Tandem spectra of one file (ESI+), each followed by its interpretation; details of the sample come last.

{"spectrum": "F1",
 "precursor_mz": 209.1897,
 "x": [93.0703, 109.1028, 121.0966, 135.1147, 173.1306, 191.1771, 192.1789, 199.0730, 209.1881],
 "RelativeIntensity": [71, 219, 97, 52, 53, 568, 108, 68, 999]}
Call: C14H25O+; most likely C14H24O as [M+H]+. No structure assigned. Retention 6.6 min.

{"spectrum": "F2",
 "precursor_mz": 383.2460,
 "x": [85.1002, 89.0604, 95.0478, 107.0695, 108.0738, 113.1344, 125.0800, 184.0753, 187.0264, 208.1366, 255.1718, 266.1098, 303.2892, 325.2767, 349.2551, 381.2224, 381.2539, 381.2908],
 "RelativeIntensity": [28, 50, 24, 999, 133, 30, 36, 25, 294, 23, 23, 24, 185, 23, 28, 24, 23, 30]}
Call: [M+H]+ of C18H38O6S; probably 2-(2-tetradecoxyethoxy)ethyl hydrogen sulfate, CCCCCCCCCCCCCCOCCOCCOS(=O)(=O)O or a near isomer. Class: Organic sulfuric acids and derivatives. (p = 0.73). Retention 6.6 min.
Possible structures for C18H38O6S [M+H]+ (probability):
  2-(2-tetradecoxyethoxy)ethyl hydrogen sulfate, CCCCCCCCCCCCCCOCCOCCOS(=O)(=O)O 73%
  none of these 27%
Fragment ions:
  303.2892 = C18H39O3+ (SO3 lost)
  187.0264 = C4H11O6S+ (C14H28 lost)
  107.0695 = C4H11O3+
  89.0604 = C4H9O2+

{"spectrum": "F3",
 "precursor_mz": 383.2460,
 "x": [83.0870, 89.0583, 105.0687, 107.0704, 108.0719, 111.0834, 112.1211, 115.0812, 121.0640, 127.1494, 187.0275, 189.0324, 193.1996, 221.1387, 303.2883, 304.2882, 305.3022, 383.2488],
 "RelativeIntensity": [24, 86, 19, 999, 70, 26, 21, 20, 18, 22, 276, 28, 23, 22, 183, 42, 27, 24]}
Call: [M+H]+ of C18H38O6S; probably 2-(2-tetradecoxyethoxy)ethyl hydrogen sulfate, CCCCCCCCCCCCCCOCCOCCOS(=O)(=O)O or a near isomer. Class: Organic sulfuric acids and derivatives. (p = 0.74). Retention 6.6 min.
Possible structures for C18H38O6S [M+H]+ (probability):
  2-(2-tetradecoxyethoxy)ethyl hydrogen sulfate, CCCCCCCCCCCCCCOCCOCCOS(=O)(=O)O 74%
  none of these 26%
Fragment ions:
  383.2488 = C18H39O6S+ precursor
  303.2883 = C18H39O3+ (SO3 lost)
  187.0275 = C4H11O6S+ (C14H28 lost)
  107.0704 = C4H11O3+
  89.0583 = C4H9O2+

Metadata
Species: Homo sapiens
Mass spectrometer: maXis
Study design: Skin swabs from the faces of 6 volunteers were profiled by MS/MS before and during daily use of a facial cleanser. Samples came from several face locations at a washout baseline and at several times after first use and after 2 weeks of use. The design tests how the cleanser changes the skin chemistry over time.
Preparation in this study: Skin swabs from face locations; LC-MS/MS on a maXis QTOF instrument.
Sample metadata: material: facial skin swab; time: day 1, 4 hours after first use; treatment: Colgate facial cleanser
Data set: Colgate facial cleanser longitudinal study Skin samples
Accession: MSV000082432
